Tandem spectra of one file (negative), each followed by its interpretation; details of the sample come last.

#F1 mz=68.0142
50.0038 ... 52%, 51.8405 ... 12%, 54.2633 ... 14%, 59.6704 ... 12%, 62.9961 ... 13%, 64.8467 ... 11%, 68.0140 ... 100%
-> Losses from the precursor: H2O to 50.0038. Ion C3H2NO-, likely [M-H]- of C3H3NO; structure open. Retention 3.6 min. Energy setting: 77.

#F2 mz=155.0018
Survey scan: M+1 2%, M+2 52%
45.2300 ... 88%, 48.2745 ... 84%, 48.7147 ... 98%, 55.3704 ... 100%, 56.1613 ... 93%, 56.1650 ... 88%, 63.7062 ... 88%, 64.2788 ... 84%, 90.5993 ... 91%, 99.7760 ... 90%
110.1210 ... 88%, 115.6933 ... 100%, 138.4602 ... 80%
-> Ion formula probably C3H7O5S-. A better scan would help confirm this. Much of the strong signal is not assigned to this ion. Retention 3.6 min. Energy setting: 77.

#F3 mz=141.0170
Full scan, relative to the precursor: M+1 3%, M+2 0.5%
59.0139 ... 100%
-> Reads as salt cluster ion (C4H6O4Na-). A better scan would help confirm this. Retention 3.7 min. Energy setting: 77.

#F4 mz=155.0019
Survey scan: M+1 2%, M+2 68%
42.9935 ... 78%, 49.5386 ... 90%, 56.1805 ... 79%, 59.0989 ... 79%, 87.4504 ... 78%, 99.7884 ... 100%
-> Ion formula probably C3H7O5S-. A better scan would help confirm this. Much of the strong signal is not assigned to this ion. Retention 3.6 min. Energy setting: 77.

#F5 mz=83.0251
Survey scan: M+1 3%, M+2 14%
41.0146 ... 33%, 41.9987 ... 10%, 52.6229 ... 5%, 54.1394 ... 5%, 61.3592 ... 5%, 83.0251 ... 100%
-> Losses from the precursor: C2H2O to 41.0146. Ion C3H3N2O-, likely [M-H]- of C3H4N2O; structure open. Retention 3.6 min. Energy setting: 77.
Chance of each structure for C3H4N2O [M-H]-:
- N-cyanoacetamide, CC(=O)NC#N: 35%
- other: 65%

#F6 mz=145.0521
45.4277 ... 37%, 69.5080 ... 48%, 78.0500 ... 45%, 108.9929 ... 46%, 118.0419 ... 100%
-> Losses from the precursor: HCN to 118.0419. Ion C7H5N4-, likely [M-H]- of C7H6N4; structure open. Much of the strong signal is not assigned to this ion. Retention 3.7 min. Energy setting: 77.

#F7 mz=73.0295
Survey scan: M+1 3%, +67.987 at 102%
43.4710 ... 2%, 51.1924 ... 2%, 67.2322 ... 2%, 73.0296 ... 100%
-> Ion formula probably C3H5O2-. A better scan would help confirm this. Retention 3.7 min. Energy setting: 77.

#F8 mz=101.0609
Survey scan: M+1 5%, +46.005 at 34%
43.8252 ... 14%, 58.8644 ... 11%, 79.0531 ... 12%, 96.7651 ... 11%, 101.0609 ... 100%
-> Composition C5H9O2-; not identified further. A better scan would help confirm this. Retention 3.7 min. Energy setting: 77.

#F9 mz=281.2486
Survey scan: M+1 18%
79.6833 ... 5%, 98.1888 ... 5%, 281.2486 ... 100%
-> Ion formula probably C18H33O2-. A better scan would help confirm this. Retention 3.7 min. Energy setting: 77.

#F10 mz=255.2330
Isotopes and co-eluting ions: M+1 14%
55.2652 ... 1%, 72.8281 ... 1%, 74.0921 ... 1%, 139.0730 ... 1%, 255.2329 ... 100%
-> Composition C16H31O2-; not identified further. A better scan would help confirm this. Retention 3.6 min. Energy setting: 77.

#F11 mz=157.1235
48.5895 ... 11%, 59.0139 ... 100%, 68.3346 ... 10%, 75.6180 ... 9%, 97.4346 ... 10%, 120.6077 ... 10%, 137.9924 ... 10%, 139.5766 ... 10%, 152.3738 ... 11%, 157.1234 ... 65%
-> Ion C9H17O2-, likely [M-H]- of C9H18O2; structure open. A better scan would help confirm this. The spectrum may be mixed. Retention 3.6 min. Energy setting: 77.
Chance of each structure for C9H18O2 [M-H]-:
- Heptyl acetate, CCCCCCCOC(C)=O: 31%
- other: 69%

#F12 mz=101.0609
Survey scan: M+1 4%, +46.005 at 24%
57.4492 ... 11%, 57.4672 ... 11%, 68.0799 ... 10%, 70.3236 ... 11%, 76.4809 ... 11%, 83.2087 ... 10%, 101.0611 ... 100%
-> Ion formula probably C5H9O2-. A better scan would help confirm this. Retention 3.6 min. Energy setting: 77.

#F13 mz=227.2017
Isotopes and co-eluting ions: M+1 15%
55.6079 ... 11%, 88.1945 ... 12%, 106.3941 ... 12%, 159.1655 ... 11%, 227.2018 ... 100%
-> Ion formula probably C14H27O2-. A better scan would help confirm this. Retention 3.6 min. Energy setting: 77.

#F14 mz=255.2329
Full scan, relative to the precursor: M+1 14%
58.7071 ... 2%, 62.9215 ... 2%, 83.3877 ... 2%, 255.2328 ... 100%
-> Composition C16H31O2-; not identified further. A better scan would help confirm this. Retention 3.7 min. Energy setting: 77.

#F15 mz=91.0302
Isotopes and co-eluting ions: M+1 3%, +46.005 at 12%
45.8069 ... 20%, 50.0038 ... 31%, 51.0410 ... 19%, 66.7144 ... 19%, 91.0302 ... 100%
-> Composition C5H3N2-; not identified further. A better scan would help confirm this. Retention 3.6 min. Energy setting: 77.

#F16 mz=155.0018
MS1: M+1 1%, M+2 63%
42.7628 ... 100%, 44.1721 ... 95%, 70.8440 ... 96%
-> Ion formula probably C3H7O5S-. A better scan would help confirm this. Much of the strong signal is not assigned to this ion. Retention 3.7 min. Energy setting: 77.

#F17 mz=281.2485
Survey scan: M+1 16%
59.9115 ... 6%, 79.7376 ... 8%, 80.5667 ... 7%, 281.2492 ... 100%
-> Composition C18H33O2-; not identified further. A better scan would help confirm this. Retention 3.6 min. Energy setting: 77.

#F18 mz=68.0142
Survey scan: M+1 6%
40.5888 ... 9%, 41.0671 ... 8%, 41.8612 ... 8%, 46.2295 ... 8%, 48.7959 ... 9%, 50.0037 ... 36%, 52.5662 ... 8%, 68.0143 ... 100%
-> Losses from the precursor: H2O to 50.0037. Composition C3H2NO-; not identified further. A better scan would help confirm this. Retention 3.7 min. Energy setting: 77.

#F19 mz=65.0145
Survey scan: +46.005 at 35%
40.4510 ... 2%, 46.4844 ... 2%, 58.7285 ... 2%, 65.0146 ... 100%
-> Ion formula probably C3HN2-. A better scan would help confirm this. Retention 3.6 min. Energy setting: 77.

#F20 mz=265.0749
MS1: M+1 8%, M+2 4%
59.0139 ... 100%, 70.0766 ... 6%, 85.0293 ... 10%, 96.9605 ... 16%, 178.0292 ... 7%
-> Composition C10H17O6S-; not identified further. A better scan would help confirm this. Retention 3.7 min. Energy setting: 77.

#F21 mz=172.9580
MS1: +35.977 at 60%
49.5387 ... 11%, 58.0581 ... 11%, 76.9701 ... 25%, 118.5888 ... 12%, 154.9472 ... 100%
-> Losses from the precursor: H2O to 154.9472. Composition C2H5O5S2-; not identified further. A better scan would help confirm this. Retention 3.6 min. Energy setting: 77.

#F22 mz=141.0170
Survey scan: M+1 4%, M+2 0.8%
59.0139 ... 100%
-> Ion formula probably C4H6NaO4-. Another ion of the same compound would help confirm this. Retention 3.6 min. Energy setting: 77.

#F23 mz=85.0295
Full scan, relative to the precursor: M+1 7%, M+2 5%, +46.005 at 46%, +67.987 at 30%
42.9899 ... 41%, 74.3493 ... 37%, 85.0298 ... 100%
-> Composition C4H5O2-; not identified further. A better scan would help confirm this. Retention 3.7 min. Energy setting: 77.

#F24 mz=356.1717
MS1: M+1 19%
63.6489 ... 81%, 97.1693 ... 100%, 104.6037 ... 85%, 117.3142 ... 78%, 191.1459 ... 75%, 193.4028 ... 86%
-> Ion formula probably C17H26NO7-. A better scan would help confirm this. Much of the strong signal is not assigned to this ion. Retention 3.6 min. Energy setting: 77.

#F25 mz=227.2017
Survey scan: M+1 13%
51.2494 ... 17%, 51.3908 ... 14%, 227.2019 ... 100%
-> Ion formula probably C14H27O2-. A better scan would help confirm this. Retention 3.6 min. Energy setting: 77.

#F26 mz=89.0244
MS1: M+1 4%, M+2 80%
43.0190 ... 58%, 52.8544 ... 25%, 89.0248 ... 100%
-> Losses from the precursor: CH2O2 to 43.0190. Composition C3H5O3-; not identified further. A better scan would help confirm this. Retention 3.7 min. Energy setting: 77.

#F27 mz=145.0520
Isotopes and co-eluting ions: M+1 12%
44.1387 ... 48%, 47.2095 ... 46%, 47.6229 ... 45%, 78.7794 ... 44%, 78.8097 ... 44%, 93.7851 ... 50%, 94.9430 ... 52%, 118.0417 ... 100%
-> Losses from the precursor: HCN to 118.0417. Composition C7H5N4-; not identified further. A better scan would help confirm this. Much of the strong signal is not assigned to this ion. Retention 3.6 min. Energy setting: 77.

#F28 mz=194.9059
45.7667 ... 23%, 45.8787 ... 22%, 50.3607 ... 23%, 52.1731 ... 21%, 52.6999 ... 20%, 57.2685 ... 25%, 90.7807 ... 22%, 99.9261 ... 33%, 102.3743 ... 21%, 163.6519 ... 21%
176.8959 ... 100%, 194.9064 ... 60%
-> Likely inorganic or metal-containing ion. Retention 3.6 min. Energy setting: 77.

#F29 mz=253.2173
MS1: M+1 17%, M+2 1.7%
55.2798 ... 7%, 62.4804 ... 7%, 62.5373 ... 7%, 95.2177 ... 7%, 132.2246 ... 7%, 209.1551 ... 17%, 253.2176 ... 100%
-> Composition C16H29O2-; not identified further. A better scan would help confirm this. Retention 3.6 min. Energy setting: 77.

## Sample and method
Source: Escherichia coli
Instrument: Thermo Orbitrap Exploris 240
Preparation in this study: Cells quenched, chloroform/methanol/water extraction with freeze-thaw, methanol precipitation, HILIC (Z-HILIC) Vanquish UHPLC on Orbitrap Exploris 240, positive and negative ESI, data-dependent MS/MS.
Sample metadata: strain: clinical isolate; dose: 4x MIC; material: bacterial cell pellet; time: 4 h
Title: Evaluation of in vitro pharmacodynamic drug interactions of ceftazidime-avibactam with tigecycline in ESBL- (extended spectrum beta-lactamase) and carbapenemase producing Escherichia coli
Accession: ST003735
